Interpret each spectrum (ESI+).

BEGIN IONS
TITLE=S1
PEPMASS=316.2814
316.283 29 C18H38NO3+ precursor
299.901 10
298.271 46
294.995 9
281.267 32
281.242 9
280.261 100 C18H34NO+ (loss of 2 H2O)
278.247 8
272.887 11
268.883 9
262.254 11 C18H32N+ (loss of 3 H2O)
250.308 9
250.253 28 C17H32N+ (loss of CH6O3)
239.939 12
233.900 11
215.209 13
123.114 9
109.103 12
END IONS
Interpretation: Tentative composition C18H38NO3+. This scan alone may not settle the call. RT = 4.8 min.
Structure candidates for C18H37NO3 [M+H]+, most likely first: Prosopine, CC(O)CCCCCCCCCCC1CCC(O)C(CO)N1: 0.24 | none of these: 0.76

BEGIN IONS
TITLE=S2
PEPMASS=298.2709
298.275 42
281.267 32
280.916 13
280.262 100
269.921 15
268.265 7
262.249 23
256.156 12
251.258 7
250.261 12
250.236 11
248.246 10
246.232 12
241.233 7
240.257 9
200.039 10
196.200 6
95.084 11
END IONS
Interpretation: Ion formula C18H36NO2+; adduct and structure open. This scan alone may not settle the call. RT = 4.8 min

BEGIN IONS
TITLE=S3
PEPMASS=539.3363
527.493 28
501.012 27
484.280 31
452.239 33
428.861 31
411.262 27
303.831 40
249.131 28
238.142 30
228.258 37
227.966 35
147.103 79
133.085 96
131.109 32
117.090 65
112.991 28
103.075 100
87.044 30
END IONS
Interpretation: Fragments with one fitting formula: 87.044 C4H7O2+. RT = 4.9 min

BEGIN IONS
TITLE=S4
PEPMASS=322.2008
322.203 42 C15H32NO4S+ precursor
313.159 8
311.153 9
301.112 12
300.884 15
292.113 3
277.169 7
277.111 6
277.085 11
260.102 2
259.080 6
255.871 14
251.077 8
223.769 3
142.032 9 C6H8NOS+
140.037 100 C3H10NO3S+
134.088 10
101.055 8
END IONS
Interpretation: Tentative composition C15H32NO4S+. This scan alone may not settle the call. RT = 4.9 min.
Structure candidates for C15H31NO4S [M+H]+, most likely first: 2-[dodecanoyl(methyl)amino]ethanesulfonic acid, CCCCCCCCCCCC(=O)N(C)CCS(=O)(=O)O: 0.26 | none of these: 0.74

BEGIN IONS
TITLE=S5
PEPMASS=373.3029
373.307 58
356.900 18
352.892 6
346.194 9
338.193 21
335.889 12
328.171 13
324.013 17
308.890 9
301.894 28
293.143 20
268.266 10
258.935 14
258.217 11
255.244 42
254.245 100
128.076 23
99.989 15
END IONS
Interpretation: Tentative composition C20H41N2O4+. This scan alone may not settle the call. RT = 5.2 min

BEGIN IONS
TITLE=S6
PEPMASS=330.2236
330.226 45 C17H32NO5+ precursor
312.214 6 C17H30NO4+ (loss of H2O)
184.174 3
183.174 10 C12H23O+
149.063 5
148.060 100 C5H10NO4+
131.051 4
130.049 59 C5H8NO3+
102.054 12 C4H8NO2+
84.045 7 C4H6NO+
END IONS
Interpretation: Tentative composition C17H32NO5+. RT = 5.2 min

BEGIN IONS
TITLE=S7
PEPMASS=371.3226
371.325 15 C21H43N2O3+ precursor
269.265 15
268.262 100 C17H34NO+
END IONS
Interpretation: Tentative composition C21H43N2O3+. RT = 5.2 min

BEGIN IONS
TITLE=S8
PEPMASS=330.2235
330.227 51 C17H32NO5+ precursor
328.276 4
313.194 5
312.913 7
295.227 6
269.920 6
264.886 6
243.910 4
183.177 18 C12H23O+
149.061 5
148.059 100 C5H10NO4+
133.087 5
130.049 77 C5H8NO3+
103.059 5
102.057 11 C4H8NO2+
95.083 5
84.060 4
84.043 4 C4H6NO+
END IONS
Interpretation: Tentative composition C17H32NO5+. RT = 5.2 min

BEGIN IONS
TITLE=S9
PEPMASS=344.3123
344.313 28 C20H42NO3+ precursor
342.357 7
327.320 4
326.303 31 C20H40NO2+ (loss of H2O)
309.298 16
308.292 100 C20H38NO+ (loss of 2 H2O)
306.283 7
305.699 4
291.262 4
290.286 5 C20H36N+ (loss of 3 H2O)
280.293 5
278.281 23 C19H36N+ (loss of CH6O3)
269.262 4
242.249 6 C15H32NO+
231.137 4
227.232 3
225.218 7
97.102 8 C7H13+
END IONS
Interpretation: Ion formula C20H42NO3+; adduct and structure open. This scan alone may not settle the call. RT = 5.3 min

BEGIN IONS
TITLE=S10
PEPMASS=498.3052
498.305 100 C21H44N3O10+ precursor
496.029 17
495.802 30
479.279 14
447.449 14
297.328 19
267.180 17 C12H27O6+
240.127 18
234.961 17
192.152 14
191.127 33 C9H19O4+
187.111 15 C13H15O+
165.113 15 C7H17O4+
147.098 20
131.103 21
117.090 62 C6H13O2+
101.058 17
89.061 24 C4H9O2+
END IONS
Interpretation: Tentative composition C21H44N3O10+. This scan alone may not settle the call. RT = 5.3 min.
Structure candidates for C21H43N3O10 [M+H]+, most likely first: COCCOCCOCCOCCOCCOCCOCCOCCOCCOCCN=[N+]=[N-]: 0.25 | none of these: 0.75

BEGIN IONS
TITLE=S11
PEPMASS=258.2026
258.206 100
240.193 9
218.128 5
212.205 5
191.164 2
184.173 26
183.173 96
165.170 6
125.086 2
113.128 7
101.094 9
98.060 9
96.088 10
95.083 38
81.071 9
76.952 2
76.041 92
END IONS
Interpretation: Fragments with one fitting formula: 81.071 C6H9+. RT = 5.4 min

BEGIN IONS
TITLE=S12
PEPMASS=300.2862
300.289 15 C18H38NO2+ precursor
285.279 2
283.325 2
283.282 20
283.254 4
283.174 3
282.277 100 C18H36NO+ (loss of H2O)
270.924 3
264.269 8 C18H34N+ (loss of 2 H2O)
252.267 7 C17H34N+ (loss of CH4O2)
END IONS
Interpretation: Tentative composition C18H38NO2+. RT = 5.5 min

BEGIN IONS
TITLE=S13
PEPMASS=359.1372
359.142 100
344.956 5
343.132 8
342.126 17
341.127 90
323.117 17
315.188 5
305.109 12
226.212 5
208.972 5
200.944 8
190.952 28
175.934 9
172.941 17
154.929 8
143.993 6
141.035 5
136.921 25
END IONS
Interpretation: Formula candidates: C13H29O7P2+, score 0.25. Losses from the precursor: H2O to 341.127, 2 H2O to 323.117. RT = 5.5 min

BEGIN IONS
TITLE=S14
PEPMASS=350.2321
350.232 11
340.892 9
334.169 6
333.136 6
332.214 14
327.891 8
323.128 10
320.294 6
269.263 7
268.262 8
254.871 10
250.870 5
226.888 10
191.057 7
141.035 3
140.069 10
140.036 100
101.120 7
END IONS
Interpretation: Tentative composition C17H36NO4S+. This scan alone may not settle the call. Much of the strong signal is not assigned to this ion. RT = 5.6 min

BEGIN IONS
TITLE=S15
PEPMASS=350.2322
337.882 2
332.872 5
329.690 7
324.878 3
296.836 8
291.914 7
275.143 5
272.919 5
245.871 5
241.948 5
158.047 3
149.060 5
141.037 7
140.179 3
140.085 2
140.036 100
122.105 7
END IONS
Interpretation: Ion formula C17H36NO4S+; adduct and structure open. This scan alone may not settle the call. RT = 5.6 min

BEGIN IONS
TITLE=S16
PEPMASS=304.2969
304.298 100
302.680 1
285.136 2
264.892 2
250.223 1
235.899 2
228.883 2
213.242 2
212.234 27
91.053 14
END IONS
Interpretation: Ion formula C21H38N+; adduct and structure open. This scan alone may not settle the call. RT = 5.7 min

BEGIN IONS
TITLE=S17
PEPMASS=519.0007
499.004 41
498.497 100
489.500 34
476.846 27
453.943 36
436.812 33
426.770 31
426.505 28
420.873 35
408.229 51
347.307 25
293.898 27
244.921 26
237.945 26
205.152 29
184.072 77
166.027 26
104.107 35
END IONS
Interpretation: Fragments with one fitting formula: 104.107 C5H14NO+. RT = 5.7 min

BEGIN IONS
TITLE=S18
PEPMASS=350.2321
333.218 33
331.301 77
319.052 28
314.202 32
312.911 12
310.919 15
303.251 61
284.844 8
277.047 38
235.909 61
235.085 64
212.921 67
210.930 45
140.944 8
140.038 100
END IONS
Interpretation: Tentative composition C17H36NO4S+. This scan alone may not settle the call. RT = 5.7 min

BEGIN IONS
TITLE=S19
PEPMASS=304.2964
304.299 100 C21H38N+ precursor
302.300 1
285.276 1
254.911 1
249.088 1
238.873 1
218.128 1
214.855 1
214.240 1
213.236 4
212.269 1
212.235 19 C14H30N+ (loss of C7H8)
174.099 1
121.099 1
91.054 11 C7H7+
END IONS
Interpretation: Ion formula C21H38N+; adduct and structure open. Class: Benzene and substituted derivatives. This scan alone may not settle the call. RT = 5.7 min

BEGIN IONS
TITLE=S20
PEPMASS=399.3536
399.359 16 C23H47N2O3+ precursor
392.667 3
389.029 4
387.158 3
383.122 3
370.225 4
352.222 5
339.882 4
334.209 2
316.200 2
311.004 2
298.292 3
297.297 29
296.294 100 C19H38NO+
276.208 2
239.095 2
204.020 2
174.998 2
END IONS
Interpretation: [M+H]+ of C23H46N2O3; probably pendecamaine, CCCCCCCCCCCCCCCC(=O)NCCC[N+](C)(C)CC(=O)[O-] or a near isomer. This scan alone may not settle the call. RT = 5.9 min.
Structure candidates for C23H46N2O3 [M+H]+, most likely first: pendecamaine, CCCCCCCCCCCCCCCC(=O)NCCC[N+](C)(C)CC(=O)[O-]: 0.74 | none of these: 0.26

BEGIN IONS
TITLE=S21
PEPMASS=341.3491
341.351 100 C21H45N2O+ precursor
339.226 2
323.894 4
301.920 3
297.359 2
297.301 13
296.294 86 C19H38NO+ (loss of C2H7N)
269.885 2
268.263 5 C17H34NO+ (loss of C4H11N)
262.065 3
179.129 2
END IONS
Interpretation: Tentative composition C21H45N2O+. This scan alone may not settle the call. RT = 5.9 min.
Structure candidates for C21H44N2O [M+H]+, most likely first: N-[3-(dimethylamino)propyl]hexadecanamide, CCCCCCCCCCCCCCCC(=O)NCCCN(C)C: 0.28 | N-[2-(dimethylamino)ethyl]heptadecanamide, CCCCCCCCCCCCCCCCC(=O)NCCN(C)C: 0.03 | none of these: 0.69

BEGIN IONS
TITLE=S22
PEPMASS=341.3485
341.351 100 C21H45N2O+ precursor
339.392 1
303.157 1
297.299 8
296.293 47 C19H38NO+ (loss of C2H7N)
293.868 1
200.201 1
86.099 1
END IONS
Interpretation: Likely formula C21H44N2O ([M+H]+, ion C21H45N2O+). This scan alone may not settle the call. RT = 5.9 min.
Structure candidates for C21H44N2O [M+H]+, most likely first: N-[3-(dimethylamino)propyl]hexadecanamide, CCCCCCCCCCCCCCCC(=O)NCCCN(C)C: 0.32 | N-[2-(dimethylamino)ethyl]heptadecanamide, CCCCCCCCCCCCCCCCC(=O)NCCN(C)C: 0.04 | none of these: 0.64

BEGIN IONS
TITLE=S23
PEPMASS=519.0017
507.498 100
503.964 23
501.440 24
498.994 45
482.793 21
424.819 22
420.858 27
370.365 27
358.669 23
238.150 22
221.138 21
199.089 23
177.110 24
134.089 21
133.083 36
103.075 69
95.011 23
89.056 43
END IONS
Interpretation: Losses from the precursor: HF to 498.994. RT = 6.0 min

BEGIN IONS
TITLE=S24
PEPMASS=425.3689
425.375 27 C25H49N2O3+ precursor
324.316 3
323.314 26
322.309 100 C21H40NO+
END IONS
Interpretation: Tentatively CCCCCCCCC=CCCCCCCCC(=O)NCCC[N+](C)(C)CC(=O)[O-] or a related isomer (C25H48N2O3, [M+H]+). This scan alone may not settle the call. RT = 6.0 min.
Structure candidates for C25H48N2O3 [M+H]+, most likely first: CCCCCCCCC=CCCCCCCCC(=O)NCCC[N+](C)(C)CC(=O)[O-]: 0.61 | none of these: 0.39

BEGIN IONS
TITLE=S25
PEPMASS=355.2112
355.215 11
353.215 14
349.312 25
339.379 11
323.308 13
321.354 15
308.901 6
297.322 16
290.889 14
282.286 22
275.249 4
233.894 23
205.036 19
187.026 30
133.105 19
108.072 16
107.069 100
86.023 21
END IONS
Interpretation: Tentative composition C16H35O6S+. This scan alone may not settle the call. Much of the strong signal is not assigned to this ion. RT = 6.0 min

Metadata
Source: Homo sapiens
Instrument: maXis
Study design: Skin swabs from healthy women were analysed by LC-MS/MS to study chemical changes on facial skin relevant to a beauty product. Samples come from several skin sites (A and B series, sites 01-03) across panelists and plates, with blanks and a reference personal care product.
Extract: ethanol-water 1:1
Material: facial skin swab
Clinical group: healthy
Method: C18 reverse phase, ESI positive, maXis
Project: Shiseido skin samples
